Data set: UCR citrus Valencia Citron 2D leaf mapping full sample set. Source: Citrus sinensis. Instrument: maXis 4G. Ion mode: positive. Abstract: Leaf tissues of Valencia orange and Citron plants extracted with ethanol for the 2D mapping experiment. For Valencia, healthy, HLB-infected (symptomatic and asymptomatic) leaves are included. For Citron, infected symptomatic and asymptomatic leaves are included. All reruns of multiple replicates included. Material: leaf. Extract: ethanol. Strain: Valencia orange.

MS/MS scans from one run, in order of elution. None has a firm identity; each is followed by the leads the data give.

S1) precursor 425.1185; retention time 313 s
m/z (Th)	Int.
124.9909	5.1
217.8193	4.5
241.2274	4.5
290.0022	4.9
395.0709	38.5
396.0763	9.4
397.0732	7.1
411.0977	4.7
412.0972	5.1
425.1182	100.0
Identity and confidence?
The ion is C21H22NaO8+. This scan alone may not settle the call.

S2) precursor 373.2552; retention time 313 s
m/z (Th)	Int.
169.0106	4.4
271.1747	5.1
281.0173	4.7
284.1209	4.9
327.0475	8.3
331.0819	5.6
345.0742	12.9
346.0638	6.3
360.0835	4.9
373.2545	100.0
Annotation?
Best ion formula, uncertain: C18H38NaO6+. This ion alone may not settle the call.

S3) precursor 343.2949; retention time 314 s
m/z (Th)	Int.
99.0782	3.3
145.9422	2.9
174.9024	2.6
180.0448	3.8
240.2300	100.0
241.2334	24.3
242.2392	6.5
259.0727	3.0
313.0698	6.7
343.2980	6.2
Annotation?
The ion is C19H39N2O3+. This scan alone may not settle the call.
Peak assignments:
- 343.2980 C19H39N2O3+ precursor
- 240.2300 C15H30NO+

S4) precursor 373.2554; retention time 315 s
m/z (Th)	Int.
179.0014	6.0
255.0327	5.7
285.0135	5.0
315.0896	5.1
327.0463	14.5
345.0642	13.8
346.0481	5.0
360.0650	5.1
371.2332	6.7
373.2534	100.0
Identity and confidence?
Best ion formula, uncertain: C18H38NaO6+. This ion alone may not settle the call.

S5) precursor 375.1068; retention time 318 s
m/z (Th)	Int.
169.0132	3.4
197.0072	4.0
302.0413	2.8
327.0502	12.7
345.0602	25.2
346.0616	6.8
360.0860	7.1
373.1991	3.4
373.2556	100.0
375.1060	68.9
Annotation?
The ion is C19H19O8+.

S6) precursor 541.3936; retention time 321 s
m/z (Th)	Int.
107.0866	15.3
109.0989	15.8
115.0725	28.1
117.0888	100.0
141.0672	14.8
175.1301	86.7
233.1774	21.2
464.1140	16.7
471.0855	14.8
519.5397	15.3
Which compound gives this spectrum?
The ion is C27H57O10+. Some main peaks are unassigned, so the spectrum may be mixed.

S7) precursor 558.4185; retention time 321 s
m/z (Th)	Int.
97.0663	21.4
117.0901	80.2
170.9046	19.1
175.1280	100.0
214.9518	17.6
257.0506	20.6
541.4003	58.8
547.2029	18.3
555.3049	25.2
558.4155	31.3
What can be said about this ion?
Best ion formula, uncertain: C27H60NO10+. This ion alone may not settle the call. Some main peaks are unassigned, so the spectrum may be mixed.

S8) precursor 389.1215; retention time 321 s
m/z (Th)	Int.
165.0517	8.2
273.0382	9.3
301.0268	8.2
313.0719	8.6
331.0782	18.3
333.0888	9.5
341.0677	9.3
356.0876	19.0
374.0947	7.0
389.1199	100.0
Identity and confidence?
Tentatively Artemetin, COc1ccc(-c2oc3cc(OC)c(OC)c(O)c3c(=O)c2OC)cc1OC or a related isomer (C20H20O8, [M+H]+).

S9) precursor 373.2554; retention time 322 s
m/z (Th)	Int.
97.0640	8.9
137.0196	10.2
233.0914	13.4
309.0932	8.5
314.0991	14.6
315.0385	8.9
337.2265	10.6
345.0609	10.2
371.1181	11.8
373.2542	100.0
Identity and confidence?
Best ion formula, uncertain: C18H38NaO6+. This ion alone may not settle the call.

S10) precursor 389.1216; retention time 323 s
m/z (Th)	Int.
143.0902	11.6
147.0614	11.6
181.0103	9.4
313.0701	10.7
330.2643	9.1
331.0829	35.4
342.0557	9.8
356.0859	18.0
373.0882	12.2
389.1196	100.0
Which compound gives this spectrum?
Tentatively Artemetin, COc1ccc(-c2oc3cc(OC)c(OC)c(O)c3c(=O)c2OC)cc1OC or a related isomer (C20H20O8, [M+H]+).

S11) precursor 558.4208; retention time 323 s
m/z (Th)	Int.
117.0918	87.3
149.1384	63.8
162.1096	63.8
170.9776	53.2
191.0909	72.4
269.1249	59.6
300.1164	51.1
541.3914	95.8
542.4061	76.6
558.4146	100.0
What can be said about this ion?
Best ion formula, uncertain: C27H60NO10+. This ion alone may not settle the call.

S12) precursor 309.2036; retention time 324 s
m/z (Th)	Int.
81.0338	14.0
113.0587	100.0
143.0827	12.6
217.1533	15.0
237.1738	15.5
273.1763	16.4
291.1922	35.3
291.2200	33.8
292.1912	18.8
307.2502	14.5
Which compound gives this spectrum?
[M+Na]+ of C16H30O4; best candidate, uncertain: 2,5-bis(tert-butylperoxy)-2,5-dimethylhex-3-yne, CC(C)(C)OOC(C)(C)C#CC(C)(C)OOC(C)(C)C.
Candidates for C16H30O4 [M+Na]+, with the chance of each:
- 2,5-bis(tert-butylperoxy)-2,5-dimethylhex-3-yne, CC(C)(C)OOC(C)(C)C#CC(C)(C)OOC(C)(C)C 0.68
- something else 0.32
Peak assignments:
- 291.1922 C16H28NaO3+ loss of H2O
- 113.0587 C6H9O2+
- 81.0338 C5H5O+

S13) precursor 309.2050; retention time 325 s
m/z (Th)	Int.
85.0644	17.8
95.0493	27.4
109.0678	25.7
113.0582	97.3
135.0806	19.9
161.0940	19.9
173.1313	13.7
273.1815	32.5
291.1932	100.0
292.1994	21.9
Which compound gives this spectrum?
Best ion formula, uncertain: C18H29O4+.
Peak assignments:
- 291.1932 C18H27O3+ loss of H2O
- 173.1313 C13H17+
- 135.0806 C9H11O+
- 113.0582 C6H9O2+
- 95.0493 C6H7O+
- 85.0644 C5H9O+

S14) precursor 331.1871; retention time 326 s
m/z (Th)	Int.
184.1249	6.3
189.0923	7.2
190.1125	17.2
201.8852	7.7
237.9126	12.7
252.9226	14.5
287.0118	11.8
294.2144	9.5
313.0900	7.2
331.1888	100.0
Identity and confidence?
Best ion formula, uncertain: C18H28NaO4+. This ion alone may not settle the call.

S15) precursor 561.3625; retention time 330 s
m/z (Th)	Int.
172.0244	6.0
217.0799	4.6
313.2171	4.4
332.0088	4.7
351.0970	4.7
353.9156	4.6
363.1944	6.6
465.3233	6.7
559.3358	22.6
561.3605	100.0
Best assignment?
Best ion formula, uncertain: C27H54NaO10+. This ion alone may not settle the call.

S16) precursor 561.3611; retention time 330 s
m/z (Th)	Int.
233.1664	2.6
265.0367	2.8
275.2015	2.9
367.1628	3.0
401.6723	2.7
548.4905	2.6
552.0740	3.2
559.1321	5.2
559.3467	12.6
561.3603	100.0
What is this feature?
Best ion formula, uncertain: C27H54NaO10+. This ion alone may not settle the call.

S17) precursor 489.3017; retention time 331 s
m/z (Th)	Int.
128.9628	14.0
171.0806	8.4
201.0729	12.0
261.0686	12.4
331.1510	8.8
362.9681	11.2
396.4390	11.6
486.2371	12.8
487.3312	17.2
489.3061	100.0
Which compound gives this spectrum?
Best ion formula, uncertain: C23H46NaO9+. This ion alone may not settle the call.

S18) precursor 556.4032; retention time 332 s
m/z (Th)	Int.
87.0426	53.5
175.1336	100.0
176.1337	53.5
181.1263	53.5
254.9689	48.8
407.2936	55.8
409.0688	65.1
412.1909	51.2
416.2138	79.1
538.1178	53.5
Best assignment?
Best ion formula, uncertain: C27H58NO10+. This ion alone may not settle the call. Some main peaks are unassigned, so the spectrum may be mixed.

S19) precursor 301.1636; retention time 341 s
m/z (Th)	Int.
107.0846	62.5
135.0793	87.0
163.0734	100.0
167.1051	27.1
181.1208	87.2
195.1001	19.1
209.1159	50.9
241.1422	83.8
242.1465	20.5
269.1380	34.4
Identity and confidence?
C15H25O6+; most likely C15H24O6 as [M+H]+. No structure assigned.
Peak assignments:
- 269.1380 C14H21O5+ loss of CH4O
- 241.1422 C13H21O4+ loss of C2H4O2
- 209.1159 C12H17O3+ loss of C3H8O3
- 195.1001 C11H15O3+
- 181.1208 C11H17O2+
- 167.1051 C10H15O2+
- 135.0793 C9H11O+
- 107.0846 C8H11+

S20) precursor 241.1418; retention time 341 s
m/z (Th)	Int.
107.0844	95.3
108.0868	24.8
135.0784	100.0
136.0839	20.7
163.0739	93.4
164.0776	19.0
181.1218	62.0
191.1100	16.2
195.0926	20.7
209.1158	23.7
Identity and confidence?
Best ion formula, uncertain: C13H21O4+. This scan alone may not settle the call.
Peak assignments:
- 209.1158 C12H17O3+ loss of CH4O
- 181.1218 C11H17O2+ loss of C2H4O2
- 163.0739 C10H11O2+ loss of C3H10O2
- 107.0844 C8H11+

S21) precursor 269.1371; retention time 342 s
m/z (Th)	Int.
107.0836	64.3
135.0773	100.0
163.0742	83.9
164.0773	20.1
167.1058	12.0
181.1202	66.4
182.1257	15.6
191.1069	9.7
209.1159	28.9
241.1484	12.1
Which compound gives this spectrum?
The ion is C14H21O5+. This scan alone may not settle the call. Some main peaks are unassigned, so the spectrum may be mixed.

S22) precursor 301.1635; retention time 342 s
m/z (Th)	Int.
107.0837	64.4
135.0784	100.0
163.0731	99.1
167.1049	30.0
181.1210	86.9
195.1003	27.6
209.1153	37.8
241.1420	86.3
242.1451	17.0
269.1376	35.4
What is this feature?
C15H25O6+; most likely C15H24O6 as [M+H]+. No structure assigned. This scan alone may not settle the call.
Peak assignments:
- 269.1376 C14H21O5+ loss of CH4O
- 241.1420 C13H21O4+ loss of C2H4O2
- 209.1153 C12H17O3+ loss of C3H8O3
- 195.1003 C11H15O3+
- 181.1210 C11H17O2+
- 167.1049 C10H15O2+

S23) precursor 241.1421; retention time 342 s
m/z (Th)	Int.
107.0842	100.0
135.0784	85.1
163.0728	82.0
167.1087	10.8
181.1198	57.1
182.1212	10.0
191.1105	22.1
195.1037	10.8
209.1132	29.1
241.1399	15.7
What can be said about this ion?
Best ion formula, uncertain: C13H21O4+. This scan alone may not settle the call. Some main peaks are unassigned, so the spectrum may be mixed.

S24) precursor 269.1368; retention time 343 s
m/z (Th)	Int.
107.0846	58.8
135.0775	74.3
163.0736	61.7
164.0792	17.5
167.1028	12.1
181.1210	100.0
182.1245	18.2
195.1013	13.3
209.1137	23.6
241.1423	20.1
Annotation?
C14H21O5+; most likely C14H20O5 as [M+H]+. No structure assigned. This scan alone may not settle the call.
Peak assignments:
- 241.1423 C13H21O4+ loss of CO
- 195.1013 C11H15O3+ loss of C3H6O2
- 181.1210 C11H17O2+ loss of C3H4O3
- 163.0736 C10H11O2+
- 107.0846 C8H11+

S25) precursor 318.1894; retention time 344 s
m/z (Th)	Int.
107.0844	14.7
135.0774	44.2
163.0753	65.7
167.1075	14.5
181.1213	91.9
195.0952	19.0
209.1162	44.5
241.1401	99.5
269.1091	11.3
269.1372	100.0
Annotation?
C15H28NO6+; most likely C15H24O6 as [M+NH4]+. No structure assigned. This scan alone may not settle the call.
Peak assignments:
- 269.1372 C14H21O5+ loss of CH7NO
- 209.1162 C12H17O3+
- 181.1213 C11H17O2+
- 167.1075 C10H15O2+
- 163.0753 C10H11O2+
- 107.0844 C8H11+

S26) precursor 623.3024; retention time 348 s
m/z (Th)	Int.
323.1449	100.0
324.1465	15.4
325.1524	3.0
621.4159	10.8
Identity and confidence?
Best ion formula, uncertain: C30H48NaO12+.

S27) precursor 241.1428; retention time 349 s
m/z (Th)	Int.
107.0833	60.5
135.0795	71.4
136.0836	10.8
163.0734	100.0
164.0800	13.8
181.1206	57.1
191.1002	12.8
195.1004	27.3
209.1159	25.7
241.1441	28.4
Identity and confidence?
Best ion formula, uncertain: C13H21O4+. This scan alone may not settle the call.

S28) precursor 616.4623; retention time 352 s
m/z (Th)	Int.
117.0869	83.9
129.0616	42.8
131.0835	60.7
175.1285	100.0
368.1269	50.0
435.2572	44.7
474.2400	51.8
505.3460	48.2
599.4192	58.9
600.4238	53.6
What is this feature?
Best ion formula, uncertain: C30H66NO11+. This scan alone may not settle the call. Some main peaks are unassigned, so the spectrum may be mixed.

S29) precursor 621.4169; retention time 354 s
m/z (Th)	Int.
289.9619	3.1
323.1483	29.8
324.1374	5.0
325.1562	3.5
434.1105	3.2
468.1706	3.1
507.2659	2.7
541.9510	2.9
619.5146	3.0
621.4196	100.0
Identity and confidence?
Best ion formula, uncertain: C30H62NaO11+. This ion alone may not settle the call.

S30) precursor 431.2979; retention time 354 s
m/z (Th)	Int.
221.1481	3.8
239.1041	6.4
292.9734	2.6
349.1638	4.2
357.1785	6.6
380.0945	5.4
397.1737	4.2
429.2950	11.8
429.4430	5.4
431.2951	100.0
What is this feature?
Best ion formula, uncertain: C21H44NaO7+. This ion alone may not settle the call.

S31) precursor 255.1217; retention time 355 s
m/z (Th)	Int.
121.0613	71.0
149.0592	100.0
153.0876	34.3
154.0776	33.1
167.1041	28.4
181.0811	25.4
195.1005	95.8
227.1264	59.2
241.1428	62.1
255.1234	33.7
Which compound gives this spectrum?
Best ion formula, uncertain: C13H19O5+. Some main peaks are unassigned, so the spectrum may be mixed.

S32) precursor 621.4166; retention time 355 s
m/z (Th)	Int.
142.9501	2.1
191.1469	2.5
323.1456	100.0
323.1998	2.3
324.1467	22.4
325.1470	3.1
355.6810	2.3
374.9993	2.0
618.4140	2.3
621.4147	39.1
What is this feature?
[M+Na]+ of C30H62O11; best candidate, uncertain: PPG (10), CC(O)COC(C)COC(C)COC(C)COC(C)COC(C)COC(C)COC(C)COC(C)COC(C)CO. This ion alone may not settle the call.

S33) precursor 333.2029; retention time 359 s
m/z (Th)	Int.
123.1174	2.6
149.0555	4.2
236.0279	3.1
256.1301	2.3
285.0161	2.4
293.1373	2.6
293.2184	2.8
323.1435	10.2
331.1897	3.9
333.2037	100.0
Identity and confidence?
Small ions: 123.1174 C9H15+.

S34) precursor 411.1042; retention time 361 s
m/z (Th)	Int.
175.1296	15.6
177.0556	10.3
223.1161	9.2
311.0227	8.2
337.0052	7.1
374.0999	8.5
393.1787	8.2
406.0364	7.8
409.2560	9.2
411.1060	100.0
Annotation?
Best ion formula, uncertain: C20H20NaO8+. This scan alone may not settle the call.
